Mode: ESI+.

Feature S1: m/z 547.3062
126.0223:100[C2H8NO3S+] 387.2535:42[C24H35O4+] 512.2696:30[C26H42NO7S+] 494.2591:20[C26H40NO6S+] 478.2626:19 476.2468:17[C26H38NO5S+] 208.0643:12[C7H14NO4S+] 95.0857:11[C7H11+] 147.1173:10[C11H15+] 513.2745:10 466.2627:10[C25H40NO5S+] 335.2375:9 388.2557:9 91.8896:8 369.2427:8 448.2534:8[C25H38NO4S+] 323.2372:8 307.2423:7 351.2323:7 133.1017:7[C10H13+] 159.1172:7[C12H15+] 333.2219:6 199.1487:6[C15H19+] 145.1016:6[C11H13+] 171.1166:6[C13H15+] 458.2361:6[C26H36NO4S+] 185.1327:6[C14H17+] 157.1012:5[C12H13+]
ID: Ion C26H47N2O8S+, likely [M+NH4]+ of C26H43NO8S; structure open. This scan alone may not settle the call. Eluted at 3.5 min.

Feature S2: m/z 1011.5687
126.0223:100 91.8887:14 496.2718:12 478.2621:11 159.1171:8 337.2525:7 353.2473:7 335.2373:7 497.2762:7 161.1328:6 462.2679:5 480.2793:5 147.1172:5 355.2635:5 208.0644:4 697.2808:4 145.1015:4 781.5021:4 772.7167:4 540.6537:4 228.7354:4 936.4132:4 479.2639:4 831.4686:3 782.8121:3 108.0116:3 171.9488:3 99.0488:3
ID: By mass alone: 161.1328 C12H17+, 159.1171 C12H15+. Eluted at 3.5 min.

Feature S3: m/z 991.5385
126.0223:100[C2H8NO3S+] 496.2738:20[C26H42NO6S+] 335.2373:14 460.2520:10[C26H38NO4S+] 91.8901:9 876.1744:7 478.2621:7 497.2787:7 851.0560:6 381.8746:6 362.7093:6 447.3375:6[C30H43N2O+] 381.4608:6 183.8941:6 943.6030:5 265.2819:5 555.2427:5 157.1021:5[C12H13+] 203.0464:5[C10H7N2O3+] 91.8877:5 114.8945:4
ID: Best ion formula, uncertain: C52H83N2O12S2+. Class: Steroids and steroid derivatives. Another ion of the same compound would help confirm this. Eluted at 3.5 min.

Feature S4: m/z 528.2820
299.2008:100[C20H27O2+] 271.2059:40[C19H27O+] 253.1953:36[C19H25+] 300.2043:27 171.1171:17[C13H15+] 173.1329:17[C13H17+] 121.1015:14[C9H13+] 131.0860:14[C10H11+] 259.1694:12[C17H23O2+] 317.2114:12[C20H29O3+] 126.0222:10 107.0858:10[C8H11+] 272.2093:10 213.1645:10[C16H21+] 147.1172:7[C11H15+] 289.2163:7[C19H29O2+] 197.1332:7[C15H17+] 145.1018:7[C11H13+] 81.0701:6[C6H9+] 109.1014:6[C8H13+] 254.1986:6 85.0286:5[C4H5O2+] 133.1015:5[C10H13+] 193.1232:5[C12H17O2+] 157.1015:4[C12H13+] 135.1172:4[C10H15+] 211.1485:4 95.0857:4
ID: Best ion formula, uncertain: C26H42NO10+. Eluted at 3.5 min.

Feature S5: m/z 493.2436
299.2008:100[C20H27O2+] 253.1949:32[C19H25+] 107.0856:31[C8H11+] 300.2047:27 121.1016:25[C9H13+] 147.1173:14[C11H15+] 126.0223:12 271.2059:11[C19H27O+] 197.1332:9[C15H17+] 191.1073:9[C12H15O2+] 173.1327:9[C13H17+] 159.1172:8[C12H15+] 93.0700:8[C7H9+] 97.0340:7 434.2049:7 133.1017:7[C10H13+] 95.0857:7[C7H11+] 135.1223:7 286.9620:7 189.8811:7 229.9788:6 131.0861:6[C10H11+] 174.0218:6
ID: Best ion formula, uncertain: C26H37O9+. Eluted at 3.5 min.
Ranked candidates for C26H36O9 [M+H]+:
  1-O-all-trans-4-hydroxyretinoyl-beta-glucuronic acid, CC(C=CC1=C(C)CC(O)CC1(C)C)=CC=CC(C)=CC(=O)OC1OC(C(=O)O)C(O)C(O)C1O, p=7%
  4-Hydroxyretinoic acid glucuronide, CC(C=CC1=C(C)C(OC2OC(C(=O)O)C(O)C(O)C2O)CCC1(C)C)=CC=CC(C)=CC(=O)O, p=5%
  none of these, p=88%

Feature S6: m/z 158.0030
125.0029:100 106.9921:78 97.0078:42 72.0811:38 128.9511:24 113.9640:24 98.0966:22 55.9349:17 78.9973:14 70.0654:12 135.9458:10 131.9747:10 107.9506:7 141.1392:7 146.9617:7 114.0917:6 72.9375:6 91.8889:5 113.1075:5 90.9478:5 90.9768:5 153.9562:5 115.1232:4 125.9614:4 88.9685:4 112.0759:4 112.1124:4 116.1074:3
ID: Unknown. Eluted at 3.5 min.

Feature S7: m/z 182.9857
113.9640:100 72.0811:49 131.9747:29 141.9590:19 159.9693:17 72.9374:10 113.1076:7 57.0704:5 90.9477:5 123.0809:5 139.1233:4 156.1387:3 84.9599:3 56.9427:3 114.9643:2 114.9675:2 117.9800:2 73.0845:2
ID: Probably not a sample metabolite as such: iron adduct ion, FeC5H7N2O2+. Eluted at 3.5 min.

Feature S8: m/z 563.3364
156.0328:100[C3H10NO4S+] 492.2783:47[C27H42NO5S+] 337.2529:45 319.2423:22 138.0224:18[C3H8NO3S+] 209.1329:18 493.2815:16 227.1432:16[C16H19O+] 338.2562:14 238.0746:9[C8H16NO5S+ (piece *C(C)CCC(=O)NC(CO)CS(=O)(=O)O)] 213.1642:8[C16H21+] 510.2907:7[C27H44NO6S+] 227.1796:6[C17H23+] 320.2458:6 199.1487:6[C15H19+] 159.1170:5[C12H15+] 107.0857:4 211.1486:4 241.1952:4 210.1361:3 228.1466:3 147.1172:3 157.0363:3 494.2794:3 85.0649:3 119.0859:3 223.1484:3 158.0285:3
ID: [M+NH4]+ of C27H47NO8S, probably CC(CCC(=O)NC(CO)CS(=O)(=O)O)C1CCC2C3C(O)CC4CC(O)CCC4(C)C3CC(O)C12C. Eluted at 3.6 min.
Ranked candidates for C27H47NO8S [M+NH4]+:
  CC(CCC(=O)NC(CO)CS(=O)(=O)O)C1CCC2C3C(O)CC4CC(O)CCC4(C)C3CC(O)C12C, p=70%
  none of these, p=30%

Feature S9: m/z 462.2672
126.0222:100[C2H8NO3S+] 337.2527:51[C24H33O+] 462.2673:35[C26H40NO4S+ precursor] 209.1328:31[C16H17+] 319.2421:30[C24H31+] 208.0641:25[C7H14NO4S+] 227.1431:24[C16H19O+] 199.1486:17[C15H19+] 159.1169:16[C12H15+] 213.1640:15[C16H21+] 338.2560:15 107.0856:14[C8H11+] 227.1795:14[C17H23+] 201.1642:12[C15H21+] 81.0700:11[C6H9+] 185.1329:11[C14H17+] 145.1015:10[C11H13+] 133.1015:10[C10H13+] 119.0858:10[C9H11+] 215.1796:10[C16H23+] 157.1013:10[C12H13+] 161.1326:10[C12H17+] 147.1171:10[C11H15+] 95.0856:9[C7H11+] 105.0700:9[C8H9+] 121.1014:9[C9H13+] 211.1484:9[C16H19+] 241.1950:8[C18H25+]
ID: Best ion formula, uncertain: C26H40NO4S+. May be an in-source fragment. Eluted at 3.6 min.

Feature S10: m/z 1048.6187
462.2675:100 337.2527:63 126.0222:51[C2H8NO3S+] 319.2422:30 480.2780:29 463.2708:28 227.1431:21[C16H19O+] 209.1328:21 208.0641:18[C7H14NO4S+] 498.2885:15 338.2561:14 213.1641:11[C16H21+] 199.1486:9[C15H19+] 227.1795:9[C17H23+] 481.2814:8 159.1169:8[C12H15+] 320.2455:8 516.3004:5 499.2918:5 241.1953:5[C18H25+] 211.1484:5[C16H19+] 107.0857:4[C8H11+] 145.1014:4 185.1329:4 225.1639:4 210.1360:3 223.1483:3 241.1590:3
ID: Likely Taurocholic acid, CC(CCC(=O)NCCS(=O)(=O)O)C1CCC2C3C(O)CC4CC(O)CCC4(C)C3CC(O)C12C or a close isomer (C26H45NO7S, [2M+NH4]+). Another ion of the same compound would help confirm this. Eluted at 3.6 min.

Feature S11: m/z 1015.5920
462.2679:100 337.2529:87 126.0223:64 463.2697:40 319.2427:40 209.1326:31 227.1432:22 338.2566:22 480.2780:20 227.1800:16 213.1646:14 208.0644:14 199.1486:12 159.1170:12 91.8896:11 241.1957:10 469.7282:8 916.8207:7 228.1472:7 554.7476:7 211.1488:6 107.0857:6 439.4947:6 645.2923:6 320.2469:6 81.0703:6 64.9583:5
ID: By mass alone: 159.1170 C12H15+, 107.0857 C8H11+, 81.0703 C6H9+. Eluted at 3.7 min.

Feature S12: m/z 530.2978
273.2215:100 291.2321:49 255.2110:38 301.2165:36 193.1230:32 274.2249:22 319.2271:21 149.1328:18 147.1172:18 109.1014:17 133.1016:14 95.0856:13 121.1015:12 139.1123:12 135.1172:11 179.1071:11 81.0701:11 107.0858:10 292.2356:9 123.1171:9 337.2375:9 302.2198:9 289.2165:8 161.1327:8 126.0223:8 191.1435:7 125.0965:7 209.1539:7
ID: By mass alone: 161.1327 C12H17+, 149.1328 C11H17+, 147.1172 C11H15+, 139.1123 C9H15O+, 135.1172 C10H15+, 133.1016 C10H13+, 125.0965 C8H13O+, 123.1171 C9H15+, 121.1015 C9H13+, 109.1014 C8H13+, 107.0858 C8H11+, 95.0856 C7H11+, 81.0701 C6H9+. Tentative formulas, best first: C26H44NO10+, score 0.41. Eluted at 3.7 min.

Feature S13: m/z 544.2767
305.2114:100[C19H29O3+] 223.1331:31[C13H19O3+] 306.2149:20 235.1331:11[C14H19O3+] 287.2007:9[C19H27O2+] 135.1172:8[C10H15+] 149.1328:6[C11H17+] 125.0965:5[C8H13O+] 147.1172:5[C11H15+] 229.1955:5[C17H25+] 85.0286:4 205.1227:3 224.1364:3 259.2058:3 159.1170:3 333.2059:3 141.0187:2 113.0234:2 153.0912:2 288.2039:2
ID: Best ion formula, uncertain: C26H42NO11+. Eluted at 3.7 min.

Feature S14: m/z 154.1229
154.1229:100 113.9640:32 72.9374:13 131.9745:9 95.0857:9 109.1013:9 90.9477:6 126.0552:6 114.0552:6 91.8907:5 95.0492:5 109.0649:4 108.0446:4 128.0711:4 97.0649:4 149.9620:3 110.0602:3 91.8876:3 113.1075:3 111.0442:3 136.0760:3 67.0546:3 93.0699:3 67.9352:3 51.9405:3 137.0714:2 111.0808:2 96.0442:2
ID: Best ion formula, uncertain: C9H16NO+. Eluted at 3.7 min.

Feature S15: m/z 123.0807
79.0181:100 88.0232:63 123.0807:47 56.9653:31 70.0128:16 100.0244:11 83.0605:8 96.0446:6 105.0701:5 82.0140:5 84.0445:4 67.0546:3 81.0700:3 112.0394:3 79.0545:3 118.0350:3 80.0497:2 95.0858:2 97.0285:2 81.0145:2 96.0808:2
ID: Ion C8H11O+, likely [M+H]+ of C8H10O; structure open. Eluted at 3.7 min.

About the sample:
Source: Mus musculus
MS platform: Q Exactive
Sample: material: feces; treatment: mono-colonized with Bacteroides cellulosilyticus
Data set: Mono-Colonized GF Reporter Mice
Accession: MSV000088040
